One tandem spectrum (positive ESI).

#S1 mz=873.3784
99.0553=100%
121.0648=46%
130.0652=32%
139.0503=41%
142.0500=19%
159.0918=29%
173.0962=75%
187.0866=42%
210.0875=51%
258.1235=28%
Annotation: By mass alone: 159.0918 C10H11N2+, 142.0500 C6H8NO3+, 139.0503 C6H7N2O2+, 130.0652 C9H8N+, 121.0648 C8H9O+, 99.0553 C4H7N2O+. Possible markers: 159.0918 (tryptophan immonium), 130.0652 (indole methylene). tR 3.6 min.

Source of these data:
Species: Methylobacter tundripaludum
MS platform: Q-Exactive
Preparation in this study: Q-Exactive LC-MS/MS with collision energy 15 or stepped; HPLC fractions of extract re-analysed.
Method: stepped collision energy
Data set: Methylobacter Natural Product Discovery
Tags: Natural Products, Mass spectrometry, MS/MS, Discovery
MassIVE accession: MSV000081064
